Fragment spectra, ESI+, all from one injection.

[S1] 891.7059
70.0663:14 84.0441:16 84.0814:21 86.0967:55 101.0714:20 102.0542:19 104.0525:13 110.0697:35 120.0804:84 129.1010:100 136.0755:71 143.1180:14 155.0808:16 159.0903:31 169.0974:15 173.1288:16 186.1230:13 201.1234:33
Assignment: Low-mass fragments fit 169.0974 C8H13N2O2+, 143.1180 C7H15N2O+, 136.0755 C8H10NO+, 102.0542 C4H8NO2+, 101.0714 C4H9N2O+, 86.0967 C5H12N+, 84.0441 C4H6NO+. Often a marker: 136.0755 (tyrosine immonium), 84.0441 (glutamate or glutamine fragment); isomers are possible. Elutes at 5.1 min.

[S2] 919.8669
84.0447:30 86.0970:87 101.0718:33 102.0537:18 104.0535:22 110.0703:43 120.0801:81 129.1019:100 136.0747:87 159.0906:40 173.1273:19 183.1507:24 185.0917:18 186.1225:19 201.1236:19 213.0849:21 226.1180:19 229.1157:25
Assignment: Low-mass fragments fit 84.0447 C4H6NO+. Often a marker: 84.0447 (glutamate or glutamine fragment); isomers are possible. Elutes at 5.1 min.

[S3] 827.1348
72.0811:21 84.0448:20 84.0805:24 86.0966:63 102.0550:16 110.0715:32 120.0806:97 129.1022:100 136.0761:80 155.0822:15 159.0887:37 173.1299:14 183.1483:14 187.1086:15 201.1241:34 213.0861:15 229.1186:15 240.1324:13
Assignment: Low-mass fragments fit 136.0761 C8H10NO+, 102.0550 C4H8NO2+, 86.0966 C5H12N+, 84.0805 C5H10N+, 84.0448 C4H6NO+, 72.0811 C4H10N+. Often a marker: 136.0761 (tyrosine immonium), 86.0966 (leucine or isoleucine immonium), 84.0805 (lysine or pipecolate immonium); isomers are possible. Elutes at 5.1 min.

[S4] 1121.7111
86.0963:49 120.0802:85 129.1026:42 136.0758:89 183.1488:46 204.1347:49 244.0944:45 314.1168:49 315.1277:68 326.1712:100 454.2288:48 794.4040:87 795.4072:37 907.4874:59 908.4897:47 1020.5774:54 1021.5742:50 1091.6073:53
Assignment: Low-mass fragments fit 136.0758 C8H10NO+, 86.0963 C5H12N+. Often a marker: 136.0758 (tyrosine immonium), 86.0963 (leucine or isoleucine immonium); isomers are possible. Elutes at 5.2 min.

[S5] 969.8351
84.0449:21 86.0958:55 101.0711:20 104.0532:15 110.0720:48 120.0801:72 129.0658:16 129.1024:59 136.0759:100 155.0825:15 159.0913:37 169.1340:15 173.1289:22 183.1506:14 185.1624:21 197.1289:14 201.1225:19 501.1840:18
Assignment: Low-mass fragments fit 159.0913 C10H11N2+, 136.0759 C8H10NO+, 129.0658 C5H9N2O2+, 101.0711 C4H9N2O+, 86.0958 C5H12N+. Often a marker: 159.0913 (tryptophan immonium), 136.0759 (tyrosine immonium), 86.0958 (leucine or isoleucine immonium); isomers are possible. Elutes at 5.2 min.

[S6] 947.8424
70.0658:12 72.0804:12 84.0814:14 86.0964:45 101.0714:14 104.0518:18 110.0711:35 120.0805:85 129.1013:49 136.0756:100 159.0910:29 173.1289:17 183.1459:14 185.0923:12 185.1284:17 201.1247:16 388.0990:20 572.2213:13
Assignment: Low-mass fragments fit 159.0910 C10H11N2+, 136.0756 C8H10NO+, 110.0711 C5H8N3+, 86.0964 C5H12N+, 72.0804 C4H10N+. Often a marker: 159.0910 (tryptophan immonium), 136.0756 (tyrosine immonium), 110.0711 (histidine immonium); isomers are possible. Elutes at 5.2 min.

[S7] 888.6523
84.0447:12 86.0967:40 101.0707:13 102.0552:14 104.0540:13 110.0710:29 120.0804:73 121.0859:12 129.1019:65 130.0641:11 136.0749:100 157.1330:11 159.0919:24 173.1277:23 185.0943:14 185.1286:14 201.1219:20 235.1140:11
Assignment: Low-mass fragments fit 159.0919 C10H11N2+, 157.1330 C8H17N2O+, 110.0710 C5H8N3+, 102.0552 C4H8NO2+, 101.0707 C4H9N2O+, 86.0967 C5H12N+, 84.0447 C4H6NO+. Often a marker: 159.0919 (tryptophan immonium), 110.0710 (histidine immonium), 86.0967 (leucine or isoleucine immonium); isomers are possible. Elutes at 5.2 min.

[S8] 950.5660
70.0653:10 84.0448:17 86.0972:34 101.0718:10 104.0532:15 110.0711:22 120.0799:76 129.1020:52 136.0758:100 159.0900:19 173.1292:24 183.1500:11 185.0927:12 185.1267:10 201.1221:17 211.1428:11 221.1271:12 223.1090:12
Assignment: Low-mass fragments fit 136.0758 C8H10NO+, 110.0711 C5H8N3+, 84.0448 C4H6NO+, 70.0653 C4H8N+. Often a marker: 136.0758 (tyrosine immonium), 110.0711 (histidine immonium), 84.0448 (glutamate or glutamine fragment); isomers are possible. Elutes at 5.2 min.

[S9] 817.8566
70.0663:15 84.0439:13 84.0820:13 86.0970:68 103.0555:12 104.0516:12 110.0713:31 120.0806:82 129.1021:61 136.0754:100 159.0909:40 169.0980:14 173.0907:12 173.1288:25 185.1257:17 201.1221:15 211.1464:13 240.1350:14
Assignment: Low-mass fragments fit 159.0909 C10H11N2+, 136.0754 C8H10NO+, 110.0713 C5H8N3+, 84.0439 C4H6NO+. Often a marker: 159.0909 (tryptophan immonium), 136.0754 (tyrosine immonium), 110.0713 (histidine immonium); isomers are possible. Elutes at 5.3 min.

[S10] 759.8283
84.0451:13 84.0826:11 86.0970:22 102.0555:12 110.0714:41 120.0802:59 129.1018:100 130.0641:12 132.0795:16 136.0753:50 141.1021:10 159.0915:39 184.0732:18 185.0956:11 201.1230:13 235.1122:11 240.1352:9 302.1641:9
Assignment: Low-mass fragments fit 159.0915 C10H11N2+, 141.1021 C7H13N2O+, 136.0753 C8H10NO+, 110.0714 C5H8N3+. Often a marker: 159.0915 (tryptophan immonium), 136.0753 (tyrosine immonium), 110.0714 (histidine immonium); isomers are possible. Elutes at 5.4 min.

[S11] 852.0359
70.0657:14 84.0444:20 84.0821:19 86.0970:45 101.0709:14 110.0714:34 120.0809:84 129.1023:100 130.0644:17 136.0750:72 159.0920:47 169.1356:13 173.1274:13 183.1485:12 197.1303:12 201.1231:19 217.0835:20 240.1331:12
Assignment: Low-mass fragments fit 159.0920 C10H11N2+, 130.0644 C9H8N+, 110.0714 C5H8N3+, 101.0709 C4H9N2O+, 84.0444 C4H6NO+, 70.0657 C4H8N+. Often a marker: 159.0920 (tryptophan immonium), 130.0644 (indole methylene), 110.0714 (histidine immonium); isomers are possible. Elutes at 5.4 min.

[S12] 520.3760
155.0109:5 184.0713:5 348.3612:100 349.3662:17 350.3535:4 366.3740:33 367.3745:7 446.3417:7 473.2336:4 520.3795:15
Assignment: Likely the lipid LPE O-22:2 (C27H54NO6P, [M+H]+). Elutes at 7.3 min.
Annotated peaks: m/z 155.0109 C3H8O5P+ | m/z 348.3612 C24H46N+ | m/z 520.3795 C27H55NO6P+ precursor

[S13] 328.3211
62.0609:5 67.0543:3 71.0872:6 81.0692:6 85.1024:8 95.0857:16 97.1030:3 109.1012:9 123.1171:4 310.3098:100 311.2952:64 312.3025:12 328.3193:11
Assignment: Tentatively NAE 18:0, CCCCCCCCCCCCCCCCCC(=O)NCCO or a related isomer (C20H41NO2, [M+H]+). Likely class: Organonitrogen compounds. Elutes at 7.5 min.
Chance of each structure for C20H41NO2 [M+H]+: 68% NAE 18:0, CCCCCCCCCCCCCCCCCC(=O)NCCO | 32% something else
Annotated peaks: m/z 62.0609 C2H8NO+ | m/z 81.0692 C6H9+ | m/z 95.0857 C7H11+ | m/z 109.1012 C8H13+ | m/z 310.3098 C20H40NO+ (loss of H2O) | m/z 311.2952 C20H39O2+ (loss of NH3) | m/z 328.3193 C20H42NO2+ precursor

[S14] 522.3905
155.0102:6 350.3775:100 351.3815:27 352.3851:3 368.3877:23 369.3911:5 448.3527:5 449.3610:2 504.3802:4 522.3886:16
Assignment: Tentatively the lipid LPE O-22:1 (C27H56NO6P, [M+H]+). Elutes at 7.7 min.
Annotated peaks: m/z 155.0102 C3H8O5P+ | m/z 350.3775 C24H48N+ | m/z 368.3877 C24H50NO+ | m/z 448.3527 C24H51NO4P+ (loss of C3H6O2) | m/z 522.3886 C27H57NO6P+ precursor

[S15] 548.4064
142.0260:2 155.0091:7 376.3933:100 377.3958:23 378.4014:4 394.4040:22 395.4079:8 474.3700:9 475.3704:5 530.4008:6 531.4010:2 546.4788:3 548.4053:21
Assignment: Likely the lipid LPE O-24:2 (C29H58NO6P, [M+H]+). Elutes at 7.8 min.
Annotated peaks: m/z 376.3933 C26H50N+ | m/z 394.4040 C26H52NO+ | m/z 474.3700 C26H53NO4P+ (loss of C3H6O2) | m/z 548.4053 C29H59NO6P+ precursor

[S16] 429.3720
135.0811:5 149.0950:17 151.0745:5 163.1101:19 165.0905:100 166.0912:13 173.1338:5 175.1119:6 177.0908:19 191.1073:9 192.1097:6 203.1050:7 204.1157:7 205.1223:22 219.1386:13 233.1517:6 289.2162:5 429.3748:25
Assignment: Ion formula C29H49O2+; adduct and structure open. Likely class: Prenol lipids. A better scan would help confirm this. Elutes at 9.2 min.
Chance of each structure: 11% Cc1c(C)c2c(c(C)c1O)C=CC(C)(CCCC(C)CCCC(C)CCCC(C)C)O2 as [M+H]+ | 8% Tocopherylquinone, CC1=C(C)C(=O)C(CCC(C)(O)CCCC(C)CCCC(C)CCCC(C)C)=C(C)C1=O as [M+H-H2O]+ | 4% Cc1c(C)c2c(c(C)c1O)CCC(C)(CCCC(C)CCCC(C)CCCC(C)(C)O)O2 as [M+H-H2O]+ | 3% 13-hydroxy-alpha-tocopherol, Cc1c(C)c2c(c(C)c1O)CCC(C)(CCCC(C)CCCC(C)CCCC(C)CO)O2 as [M+H-H2O]+ | 74% something else
Annotated peaks: m/z 135.0811 C9H11O+ | m/z 149.0950 C10H13O+ | m/z 151.0745 C9H11O2+ | m/z 165.0905 C10H13O2+ | m/z 175.1119 C12H15O+ | m/z 177.0908 C11H13O2+ | m/z 191.1073 C12H15O2+ | m/z 205.1223 C13H17O2+ | m/z 219.1386 C14H19O2+ | m/z 289.2162 C19H29O2+ | m/z 429.3748 C29H49O2+ precursor

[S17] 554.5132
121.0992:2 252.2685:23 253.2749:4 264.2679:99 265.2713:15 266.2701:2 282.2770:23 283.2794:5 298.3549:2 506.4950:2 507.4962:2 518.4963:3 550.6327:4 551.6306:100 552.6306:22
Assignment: Ion formula C34H68NO4+; adduct and structure open. Elutes at 9.3 min.

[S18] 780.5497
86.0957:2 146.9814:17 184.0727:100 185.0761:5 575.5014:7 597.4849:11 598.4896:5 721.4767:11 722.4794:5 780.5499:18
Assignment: Best ion formula, uncertain: C42H80NNaO8P+. Likely class: Glycerophospholipids. Elutes at 9.3 min.
Annotated peaks: m/z 146.9814 C2H5NaO4P+ | m/z 721.4767 C39H71NaO8P+ (loss of C3H9N) | m/z 780.5499 C42H80NNaO8P+ precursor

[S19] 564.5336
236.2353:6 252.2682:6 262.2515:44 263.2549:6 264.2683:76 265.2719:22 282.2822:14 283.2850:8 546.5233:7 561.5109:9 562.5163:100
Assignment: Ion formula C36H70NO3+; adduct and structure open. Elutes at 9.6 min.

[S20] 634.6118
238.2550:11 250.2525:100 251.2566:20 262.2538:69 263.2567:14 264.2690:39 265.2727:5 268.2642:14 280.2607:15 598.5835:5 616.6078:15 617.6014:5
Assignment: C41H80NO3+; most likely C41H79NO3 as [M+H]+. No structure assigned. Elutes at 10.5 min.

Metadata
Sample origin: Homo sapiens
MS platform: impact
Clinical group: inflammatory bowel disease
Material: intestinal biopsy
Tags: IBD, Biopsy, GNPS, metabolomics
